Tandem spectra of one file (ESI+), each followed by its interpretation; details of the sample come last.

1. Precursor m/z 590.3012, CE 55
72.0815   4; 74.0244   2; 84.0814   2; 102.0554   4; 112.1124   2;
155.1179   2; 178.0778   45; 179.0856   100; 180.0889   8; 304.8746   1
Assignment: Best ion formula, uncertain: C37H40N3O4+. (p = 0.68). RT 7.6 min.
Annotated peaks: m/z 72.0815 C4H10N+; m/z 178.0778 C14H10+•; m/z 179.0856 C14H11+
Chance of each structure for C37H39N3O4 [M+H]+: CN(CCCNC(=O)OCC1c2ccccc2-c2ccccc21)CCCNC(=O)OCC1c2ccccc2-c2ccccc21 (in silico): 0.09; O=C(NCCCCNCCCNC(=O)OCC1c2ccccc2-c2ccccc21)OCC1c2ccccc2-c2ccccc21 (in silico): 0.05; NCCCNCCCCN(C(=O)OCC1c2ccccc2-c2ccccc21)C(=O)OCC1c2ccccc2-c2ccccc21: 0.03; other: 0.83

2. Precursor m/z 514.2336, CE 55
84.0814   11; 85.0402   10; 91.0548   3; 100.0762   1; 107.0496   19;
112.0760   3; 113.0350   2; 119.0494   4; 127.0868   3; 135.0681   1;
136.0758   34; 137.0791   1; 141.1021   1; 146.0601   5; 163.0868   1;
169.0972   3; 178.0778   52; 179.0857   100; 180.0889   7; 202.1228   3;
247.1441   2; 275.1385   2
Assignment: Fragments with one fitting formula: 107.0496 C7H7O+, 85.0402 C3H5N2O+, 84.0814 C5H10N+. RT 7.6 min.

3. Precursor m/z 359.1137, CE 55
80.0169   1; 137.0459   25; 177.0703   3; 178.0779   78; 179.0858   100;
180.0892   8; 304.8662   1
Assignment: Ion C20H15N4O3+, likely [M+H]+ of C20H14N4O3; structure open. (p = 0.77). RT 7.7 min.
Annotated peaks: m/z 137.0459 C5H5N4O+; m/z 178.0779 C14H10+•; m/z 179.0858 C14H11+
Chance of each structure for C20H14N4O3 [M+H]+: O=C(OCC1c2ccccc2-c2ccccc21)n1cnc2c(=O)[nH]cnc21 (in silico): 0.15; other: 0.85

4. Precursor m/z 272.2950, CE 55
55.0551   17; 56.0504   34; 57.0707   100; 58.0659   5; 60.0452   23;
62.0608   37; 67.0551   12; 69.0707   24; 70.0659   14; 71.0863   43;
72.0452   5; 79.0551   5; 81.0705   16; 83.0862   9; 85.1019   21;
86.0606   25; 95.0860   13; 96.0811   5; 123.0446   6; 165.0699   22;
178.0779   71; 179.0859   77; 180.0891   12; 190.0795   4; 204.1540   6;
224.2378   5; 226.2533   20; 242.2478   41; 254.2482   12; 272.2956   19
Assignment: Best ion formula, uncertain: C17H38NO+. This spectrum alone may not be enough to confirm it. (p = 0.83). RT 7.8 min.
Annotated peaks: m/z 55.0551 C4H7+; m/z 57.0707 C4H9+; m/z 67.0551 C5H7+; m/z 69.0707 C5H9+; m/z 71.0863 C5H11+; m/z 81.0705 C6H9+; m/z 83.0862 C6H11+; m/z 85.1019 C6H13+; m/z 95.0860 C7H11+; m/z 224.2378 C15H30N+; m/z 226.2533 C15H32N+; m/z 272.2956 C17H38NO+ precursor

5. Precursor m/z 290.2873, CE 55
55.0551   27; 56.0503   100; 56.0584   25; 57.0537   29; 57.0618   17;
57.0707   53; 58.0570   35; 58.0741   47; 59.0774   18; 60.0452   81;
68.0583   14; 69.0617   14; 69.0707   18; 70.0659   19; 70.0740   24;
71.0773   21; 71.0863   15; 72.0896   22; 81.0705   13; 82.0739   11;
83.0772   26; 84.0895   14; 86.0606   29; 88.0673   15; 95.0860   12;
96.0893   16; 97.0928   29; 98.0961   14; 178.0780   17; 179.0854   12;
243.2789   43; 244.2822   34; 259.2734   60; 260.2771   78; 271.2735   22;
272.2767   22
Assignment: Precursor loses H2O to 272.2767, CH2O to 260.2771, CH2O2 to 244.2822. Fragments with one fitting formula: 86.0606 C4H8NO+, 81.0705 C6H9+, 71.0863 C5H11+, 70.0659 C4H8N+, 69.0707 C5H9+. Commonly read as 70.0659 (proline immonium), though other structures fit. RT 7.7 min.

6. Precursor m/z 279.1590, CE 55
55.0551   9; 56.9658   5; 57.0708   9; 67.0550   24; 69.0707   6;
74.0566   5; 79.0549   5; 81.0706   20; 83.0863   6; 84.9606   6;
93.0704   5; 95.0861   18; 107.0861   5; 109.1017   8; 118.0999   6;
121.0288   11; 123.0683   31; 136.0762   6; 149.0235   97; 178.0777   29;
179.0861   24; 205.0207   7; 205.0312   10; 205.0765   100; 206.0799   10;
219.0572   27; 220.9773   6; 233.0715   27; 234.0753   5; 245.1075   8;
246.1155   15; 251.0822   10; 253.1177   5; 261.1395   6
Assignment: Ion formula C16H23O4+; adduct and structure open. Likely class: Benzene and substituted derivatives. (p = 0.95). RT 7.8 min.
Annotated peaks: m/z 55.0551 C4H7+; m/z 57.0708 C4H9+; m/z 67.0550 C5H7+; m/z 69.0707 C5H9+; m/z 79.0549 C6H7+; m/z 81.0706 C6H9+; m/z 83.0863 C6H11+; m/z 93.0704 C7H9+; m/z 95.0861 C7H11+; m/z 107.0861 C8H11+; m/z 109.1017 C8H13+; m/z 121.0288 C7H5O2+; m/z 149.0235 C8H5O3+; m/z 178.0777 C14H10+•; m/z 179.0861 C14H11+
Chance of each structure for C16H22O4 [M+H]+: Dibutyl phthalate, CCCCOC(=O)c1ccccc1C(=O)OCCCC: 0.22; Octyl hydrogen phthalate, CCCCCCCCOC(=O)c1ccccc1C(=O)O: 0.09; Diisobutyl phthalate, CC(C)COC(=O)c1ccccc1C(=O)OCC(C)C: 0.06; 2-Methyl butyl propyl phthalate, CCCOC(=O)c1ccccc1C(=O)OCC(C)CC: 0.04; Butyl isobutyl phthalate, CCCCOC(=O)c1ccccc1C(=O)OCC(C)C: 0.03; other: 0.56

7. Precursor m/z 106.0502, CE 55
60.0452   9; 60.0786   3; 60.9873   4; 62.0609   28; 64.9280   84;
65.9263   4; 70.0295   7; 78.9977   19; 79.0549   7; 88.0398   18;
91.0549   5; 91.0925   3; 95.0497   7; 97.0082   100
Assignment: Ion formula C3H8NO3+; adduct and structure open. Much of the strong signal is not assigned to this ion. RT 7.7 min.

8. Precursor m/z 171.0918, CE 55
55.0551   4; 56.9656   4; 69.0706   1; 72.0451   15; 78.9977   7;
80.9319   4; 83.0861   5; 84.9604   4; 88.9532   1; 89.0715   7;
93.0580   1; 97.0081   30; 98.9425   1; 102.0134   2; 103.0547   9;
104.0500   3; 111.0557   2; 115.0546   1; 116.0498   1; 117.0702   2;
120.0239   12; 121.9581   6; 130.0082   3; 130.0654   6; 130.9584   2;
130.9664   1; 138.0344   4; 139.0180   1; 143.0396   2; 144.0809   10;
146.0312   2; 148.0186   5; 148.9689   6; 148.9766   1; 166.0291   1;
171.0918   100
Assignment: Best ion formula, uncertain: C11H11N2+. This spectrum alone may not be enough to confirm it. The spectrum may be mixed. RT 7.6 min.

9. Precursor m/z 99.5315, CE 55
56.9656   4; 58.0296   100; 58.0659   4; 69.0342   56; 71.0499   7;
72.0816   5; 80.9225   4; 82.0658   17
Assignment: No confident match or formula. The spectrum may be mixed. RT 7.7 min.

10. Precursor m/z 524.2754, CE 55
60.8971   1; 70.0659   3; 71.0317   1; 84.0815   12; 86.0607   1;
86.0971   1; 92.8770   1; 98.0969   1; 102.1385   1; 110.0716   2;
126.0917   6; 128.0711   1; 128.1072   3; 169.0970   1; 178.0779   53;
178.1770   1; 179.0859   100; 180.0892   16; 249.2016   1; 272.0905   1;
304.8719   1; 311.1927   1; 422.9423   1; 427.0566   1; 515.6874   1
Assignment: Best ion formula, uncertain: C29H38N3O6+. (p = 0.56). RT 7.6 min.
Annotated peaks: m/z 84.0815 C5H10N+; m/z 126.0917 C7H12NO+; m/z 178.0779 C14H10+•; m/z 179.0859 C14H11+

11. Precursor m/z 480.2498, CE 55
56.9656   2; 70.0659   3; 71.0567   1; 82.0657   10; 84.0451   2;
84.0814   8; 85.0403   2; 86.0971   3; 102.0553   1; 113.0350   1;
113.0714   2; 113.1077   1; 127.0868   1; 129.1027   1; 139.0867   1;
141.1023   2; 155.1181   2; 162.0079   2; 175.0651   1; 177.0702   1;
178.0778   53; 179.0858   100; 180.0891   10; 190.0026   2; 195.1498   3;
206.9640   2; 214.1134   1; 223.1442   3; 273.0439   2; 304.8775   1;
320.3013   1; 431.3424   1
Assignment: Best ion formula, uncertain: C27H34N3O5+. (p = 0.51). RT 7.8 min.
Annotated peaks: m/z 82.0657 C5H8N+; m/z 84.0814 C5H10N+; m/z 178.0778 C14H10+•; m/z 179.0858 C14H11+

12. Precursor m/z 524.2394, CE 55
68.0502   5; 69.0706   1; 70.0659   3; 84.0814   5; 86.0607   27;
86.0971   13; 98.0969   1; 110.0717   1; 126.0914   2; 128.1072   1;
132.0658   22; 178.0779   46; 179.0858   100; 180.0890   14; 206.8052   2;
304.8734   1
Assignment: Best ion formula, uncertain: C28H34N3O7+. Likely class: Carboxylic acids and derivatives. (p = 0.78). RT 7.8 min.
Annotated peaks: m/z 68.0502 C4H6N+; m/z 84.0814 C5H10N+; m/z 86.0607 C4H8NO+; m/z 86.0971 C5H12N+; m/z 132.0658 C5H10NO3+; m/z 178.0779 C14H10+•; m/z 179.0858 C14H11+

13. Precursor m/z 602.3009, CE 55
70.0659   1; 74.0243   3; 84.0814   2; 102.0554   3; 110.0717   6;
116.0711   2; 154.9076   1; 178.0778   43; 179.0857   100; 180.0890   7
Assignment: Fragments with one fitting formula: 110.0717 C5H8N3+. Ranked ion formulas (unconfirmed): C30H44N5O6S+ (96% of fragment height). RT 7.8 min.

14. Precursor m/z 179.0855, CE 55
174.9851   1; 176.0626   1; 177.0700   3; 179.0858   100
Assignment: Ion formula C14H11+; adduct and structure open. May be an in-source fragment. RT 7.7 min.

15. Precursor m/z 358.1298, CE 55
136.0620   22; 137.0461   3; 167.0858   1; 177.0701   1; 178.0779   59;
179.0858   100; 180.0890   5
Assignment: Tentatively 9H-fluoren-9-ylmethyl N-(7H-purin-6-yl)carbamate, O=C(Nc1ncnc2nc[nH]c12)OCC1c2ccccc2-c2ccccc21 (C20H15N5O2, [M+H]+). (p = 0.52). RT 7.8 min.
Annotated peaks: m/z 136.0620 C5H6N5+; m/z 178.0779 C14H10+•; m/z 179.0858 C14H11+
Chance of each structure for C20H15N5O2 [M+H]+: 9H-fluoren-9-ylmethyl N-(7H-purin-6-yl)carbamate, O=C(Nc1ncnc2nc[nH]c12)OCC1c2ccccc2-c2ccccc21: 0.52; other: 0.48

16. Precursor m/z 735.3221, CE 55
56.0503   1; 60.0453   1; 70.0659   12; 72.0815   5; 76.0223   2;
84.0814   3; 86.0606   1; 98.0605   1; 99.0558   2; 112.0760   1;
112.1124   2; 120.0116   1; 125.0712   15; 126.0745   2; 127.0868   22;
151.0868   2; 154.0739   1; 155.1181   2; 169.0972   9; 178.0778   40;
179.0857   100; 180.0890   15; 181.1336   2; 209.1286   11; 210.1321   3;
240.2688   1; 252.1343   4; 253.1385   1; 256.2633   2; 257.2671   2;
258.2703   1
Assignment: Fragments with one fitting formula: 127.0868 C6H11N2O+, 125.0712 C6H9N2O+, 70.0659 C4H8N+. Ranked ion formulas (unconfirmed): C31H44FN10O10+ (93% of fragment height). RT 7.7 min.

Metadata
Species: Bacteroides fragilis
Mass spectrometer: Thermo Q-Exactive HF
Treatment: 13C-labelled inulin tracer
Time: 24 h
Method: Fmoc-derivatization-LC-HRMS
Strain: ATCC 25285
Material: microbial cells
Sample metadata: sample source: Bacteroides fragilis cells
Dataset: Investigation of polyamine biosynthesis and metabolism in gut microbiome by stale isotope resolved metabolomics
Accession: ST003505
